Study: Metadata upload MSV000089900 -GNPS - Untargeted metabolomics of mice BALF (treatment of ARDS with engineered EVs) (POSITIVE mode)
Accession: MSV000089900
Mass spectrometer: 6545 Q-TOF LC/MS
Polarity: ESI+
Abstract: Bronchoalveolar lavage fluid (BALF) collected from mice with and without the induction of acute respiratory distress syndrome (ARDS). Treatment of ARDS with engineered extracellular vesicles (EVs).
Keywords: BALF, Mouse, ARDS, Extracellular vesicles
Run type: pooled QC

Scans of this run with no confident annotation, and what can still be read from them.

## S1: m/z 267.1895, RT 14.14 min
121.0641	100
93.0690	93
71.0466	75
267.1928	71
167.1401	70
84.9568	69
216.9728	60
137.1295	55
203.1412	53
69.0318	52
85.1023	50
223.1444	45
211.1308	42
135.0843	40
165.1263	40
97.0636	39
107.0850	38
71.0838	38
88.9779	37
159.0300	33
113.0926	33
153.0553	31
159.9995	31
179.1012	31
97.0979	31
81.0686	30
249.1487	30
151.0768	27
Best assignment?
No formula scored well. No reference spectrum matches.

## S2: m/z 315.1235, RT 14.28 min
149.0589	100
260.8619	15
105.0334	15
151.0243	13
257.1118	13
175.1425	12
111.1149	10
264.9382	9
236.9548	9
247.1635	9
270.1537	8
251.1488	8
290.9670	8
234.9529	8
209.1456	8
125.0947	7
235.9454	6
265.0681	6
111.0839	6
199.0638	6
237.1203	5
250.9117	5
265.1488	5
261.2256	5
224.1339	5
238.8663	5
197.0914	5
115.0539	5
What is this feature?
Likely formula C18H18O5 ([M+H]+, ion C18H19O5+). Confidence 0.80.
Ranked candidates for C18H18O5 [M+H]+: Diethylene glycol dibenzoate, O=C(OCCOCCOC(=O)c1ccccc1)c1ccccc1: 0.36 | something else: 0.64
Fragment ions: 105.0334 C7H5O+ | 115.0539 C9H7+ | 125.0947 C8H13O+ | 149.0589 C9H9O2+

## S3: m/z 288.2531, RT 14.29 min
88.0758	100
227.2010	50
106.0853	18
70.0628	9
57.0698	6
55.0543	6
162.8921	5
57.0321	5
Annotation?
[M+H]+ of C16H33NO3; a weak lead is Lauryl diethanolamide, CCCCCCCCCCCC(=O)N(CCO)CCO or something close to it. A better scan would help confirm this. Confidence 0.52.
Ranked candidates for C16H33NO3 [M+H]+: Lauryl diethanolamide, CCCCCCCCCCCC(=O)N(CCO)CCO: 0.52 | something else: 0.48
Fragment ions: 55.0543 C4H7+ | 57.0321 C3H5O+ | 57.0698 C4H9+ | 88.0758 C4H10NO+ | 106.0853 C4H12NO2+ | 227.2010 C14H27O2+ (C2H7NO lost)

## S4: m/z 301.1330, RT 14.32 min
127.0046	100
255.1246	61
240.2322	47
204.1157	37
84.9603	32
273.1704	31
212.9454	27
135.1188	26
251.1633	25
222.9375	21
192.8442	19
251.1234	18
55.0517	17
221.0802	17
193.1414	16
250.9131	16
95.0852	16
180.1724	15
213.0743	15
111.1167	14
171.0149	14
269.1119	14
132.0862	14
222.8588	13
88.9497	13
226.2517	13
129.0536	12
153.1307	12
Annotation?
No formula scored well. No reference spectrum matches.

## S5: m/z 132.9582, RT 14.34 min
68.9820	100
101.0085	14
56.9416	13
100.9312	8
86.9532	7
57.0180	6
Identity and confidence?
Reads as inorganic or metal-containing ion. Confidence 0.80.

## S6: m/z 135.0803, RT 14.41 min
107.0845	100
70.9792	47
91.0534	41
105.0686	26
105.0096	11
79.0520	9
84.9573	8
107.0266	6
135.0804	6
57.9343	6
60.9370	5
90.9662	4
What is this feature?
Likely formula C9H10O ([M+H]+, ion C9H11O+). Confidence 0.76.
Fragment ions: 91.0534 C7H7+ (C2H4O lost) | 105.0686 C8H9+ (CH2O lost) | 107.0845 C8H11+ (CO lost) | 135.0804 precursor

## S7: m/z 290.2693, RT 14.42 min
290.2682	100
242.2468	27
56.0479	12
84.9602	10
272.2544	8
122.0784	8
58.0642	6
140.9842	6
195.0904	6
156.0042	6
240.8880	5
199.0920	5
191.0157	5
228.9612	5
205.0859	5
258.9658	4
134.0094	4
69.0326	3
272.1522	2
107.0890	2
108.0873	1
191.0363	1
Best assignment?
Likely formula C16H35NO3 ([M+H]+, ion C16H36NO3+).

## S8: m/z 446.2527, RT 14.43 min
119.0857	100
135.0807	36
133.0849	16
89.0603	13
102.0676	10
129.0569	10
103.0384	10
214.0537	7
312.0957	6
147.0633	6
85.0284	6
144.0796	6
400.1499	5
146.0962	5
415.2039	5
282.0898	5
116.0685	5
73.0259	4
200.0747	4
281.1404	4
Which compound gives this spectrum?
No formula scored well. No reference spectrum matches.

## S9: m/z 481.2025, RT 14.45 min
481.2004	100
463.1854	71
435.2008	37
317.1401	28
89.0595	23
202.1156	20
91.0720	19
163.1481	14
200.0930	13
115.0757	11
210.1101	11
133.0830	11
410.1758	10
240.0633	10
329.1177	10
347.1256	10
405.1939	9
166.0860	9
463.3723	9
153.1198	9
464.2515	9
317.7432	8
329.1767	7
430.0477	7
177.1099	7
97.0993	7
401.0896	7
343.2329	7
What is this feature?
No formula scored well. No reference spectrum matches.

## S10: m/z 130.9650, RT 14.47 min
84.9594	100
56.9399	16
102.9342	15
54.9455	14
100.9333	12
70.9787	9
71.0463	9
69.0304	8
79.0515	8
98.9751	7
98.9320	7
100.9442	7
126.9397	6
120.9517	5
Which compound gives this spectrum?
Reads as inorganic or metal-containing ion. Confidence 0.80.

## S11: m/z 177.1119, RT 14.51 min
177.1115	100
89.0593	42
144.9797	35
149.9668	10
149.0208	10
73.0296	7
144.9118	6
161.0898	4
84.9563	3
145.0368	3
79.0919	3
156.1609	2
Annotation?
Best ion formula, uncertain: C8H17O4+.

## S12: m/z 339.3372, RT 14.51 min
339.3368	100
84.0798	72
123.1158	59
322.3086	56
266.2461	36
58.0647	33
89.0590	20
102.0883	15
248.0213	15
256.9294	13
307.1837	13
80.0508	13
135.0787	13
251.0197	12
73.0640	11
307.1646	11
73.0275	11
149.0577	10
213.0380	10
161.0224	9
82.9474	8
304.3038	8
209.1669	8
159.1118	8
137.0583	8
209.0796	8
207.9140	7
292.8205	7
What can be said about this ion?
Best ion formula, uncertain: C21H43N2O+. Confidence 0.80.
Fragment ions: 58.0647 C3H8N+ | 73.0640 C4H9O+ | 84.0798 C5H10N+ | 123.1158 C9H15+ | 266.2461 C17H32NO+ (C4H11N lost) | 322.3086 C21H40NO+ (NH3 lost) | 339.3368 precursor

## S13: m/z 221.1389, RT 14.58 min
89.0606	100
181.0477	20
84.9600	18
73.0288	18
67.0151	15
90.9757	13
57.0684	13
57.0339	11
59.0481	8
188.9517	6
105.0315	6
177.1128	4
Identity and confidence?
Likely formula C10H20O5 ([M+H]+, ion C10H21O5+). Confidence 0.70.
Ranked candidates: 15-Crown-5, C1COCCOCCOCCOCCO1 as [M+H]+: 0.22 | pentaethylene glycol, OCCOCCOCCOCCOCCO as [M+H-H2O]+: 0.07 | something else: 0.71
Fragment ions: 57.0339 C3H5O+ | 57.0684 C4H9+ | 59.0481 C3H7O+ | 73.0288 C3H5O2+ | 89.0606 C4H9O2+ | 177.1128 C8H17O4+ (C2H4O lost)

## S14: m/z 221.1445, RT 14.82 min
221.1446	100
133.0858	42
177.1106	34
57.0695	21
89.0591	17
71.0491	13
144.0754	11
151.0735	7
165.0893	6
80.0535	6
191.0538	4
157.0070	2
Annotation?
No formula scored well. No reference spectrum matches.

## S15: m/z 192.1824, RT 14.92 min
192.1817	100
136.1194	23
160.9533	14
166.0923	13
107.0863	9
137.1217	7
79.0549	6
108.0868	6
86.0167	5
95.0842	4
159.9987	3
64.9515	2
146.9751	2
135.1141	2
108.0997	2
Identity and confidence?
Mass differences fit C4H8 to 136.1194. No formula scored well. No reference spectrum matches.

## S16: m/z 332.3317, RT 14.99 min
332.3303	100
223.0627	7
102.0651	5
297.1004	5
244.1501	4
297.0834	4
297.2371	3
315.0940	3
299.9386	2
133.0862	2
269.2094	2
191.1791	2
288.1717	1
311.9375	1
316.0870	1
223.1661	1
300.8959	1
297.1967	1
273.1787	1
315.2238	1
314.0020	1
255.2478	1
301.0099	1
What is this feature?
Best ion formula, uncertain: C23H42N+. A better scan would help confirm this.

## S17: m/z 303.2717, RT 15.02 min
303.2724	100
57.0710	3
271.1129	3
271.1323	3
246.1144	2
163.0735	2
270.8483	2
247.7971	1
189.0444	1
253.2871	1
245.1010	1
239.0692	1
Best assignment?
Best ion formula, uncertain: C17H36NO3+. What was isolated is the M+1 isotope of that ion.

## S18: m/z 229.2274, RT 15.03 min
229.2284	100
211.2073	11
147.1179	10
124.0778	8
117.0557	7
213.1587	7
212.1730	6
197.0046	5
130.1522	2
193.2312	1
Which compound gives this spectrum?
Best ion formula, uncertain: C13H29N2O+. A better scan would help confirm this.

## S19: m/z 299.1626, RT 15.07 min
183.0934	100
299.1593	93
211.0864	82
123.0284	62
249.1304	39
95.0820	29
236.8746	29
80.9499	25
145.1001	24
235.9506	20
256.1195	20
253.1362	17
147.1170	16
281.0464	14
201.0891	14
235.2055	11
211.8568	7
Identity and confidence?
Composition C17H24NaO3+; not identified further. This ion alone may not settle the call. Some main peaks are unassigned, so the spectrum may be mixed.
